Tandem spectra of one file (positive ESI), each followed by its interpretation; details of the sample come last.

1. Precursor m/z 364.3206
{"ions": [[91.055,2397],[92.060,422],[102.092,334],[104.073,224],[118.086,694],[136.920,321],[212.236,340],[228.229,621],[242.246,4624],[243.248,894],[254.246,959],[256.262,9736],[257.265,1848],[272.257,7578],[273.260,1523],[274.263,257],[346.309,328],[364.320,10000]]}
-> Likely benzoxonium chloride, CCCCCCCCCCCC[N+](CCO)(CCO)Cc1ccccc1 or a close isomer (C23H42NO2, [M]+). Class: Benzene and substituted derivatives. Confidence 0.79. Retention time: 7.1 min.
Annotated peaks: m/z 91.055 C7H7+; m/z 118.086 C5H12NO2+; m/z 228.229 C14H30NO+; m/z 242.246 C15H32NO+; m/z 254.246 C16H32NO+; m/z 256.262 C16H34NO+; m/z 272.257 C16H34NO2+ (C7H8 lost); m/z 364.320 precursor
Structure candidates for C23H42NO2 [M]+, most likely first: 0.79 benzoxonium chloride, CCCCCCCCCCCC[N+](CCO)(CCO)Cc1ccccc1; 0.21 not listed

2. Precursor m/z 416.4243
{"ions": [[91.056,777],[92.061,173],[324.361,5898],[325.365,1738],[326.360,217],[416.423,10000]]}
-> Ion C29H54N+, likely [M]+ of C29H54N; structure open. Class: Benzene and substituted derivatives. Confidence 0.75. Retention time: 10.6 min.
Annotated peaks: m/z 91.056 C7H7+; m/z 324.361 C22H46N+ (C7H8 lost); m/z 416.423 precursor
Structure candidates, most likely first: 0.27 benzyl-icosyl-dimethylazanium, CCCCCCCCCCCCCCCCCCCC[N+](C)(C)Cc1ccccc1 as [M]+; 0.13 benzyl-dimethyl-(2-methylnonadecyl)azanium, CCCCCCCCCCCCCCCCCC(C)C[N+](C)(C)Cc1ccccc1 as [M]+; 0.10 benzyl-icosan-3-yl-dimethylazanium, CCCCCCCCCCCCCCCCCC(CC)[N+](C)(C)Cc1ccccc1 as [M]+; 0.10 N-benzyl-20-methylhenicosan-1-amine, CC(C)CCCCCCCCCCCCCCCCCCCNCc1ccccc1 as [M+H]+; 0.09 benzyl-methyl-octadecyl-propylazanium, CCCCCCCCCCCCCCCCCC[N+](C)(CCC)Cc1ccccc1 as [M]+; 0.31 not listed

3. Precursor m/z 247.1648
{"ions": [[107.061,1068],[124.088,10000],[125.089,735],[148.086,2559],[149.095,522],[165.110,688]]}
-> Best ion formula, uncertain: C12H19N6+. Confidence 0.74. Retention time: 10.9 min.
Annotated peaks: m/z 107.061 C6H7N2+; m/z 124.088 C6H10N3+; m/z 148.086 C8H10N3+ (C4H9N3 lost)

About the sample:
Species named by the depositors: Homo sapiens
Instrument: maXis
Health: no asthma
Material: child mattress dust
Title: Mattress Dust
Tags: asthma
Repository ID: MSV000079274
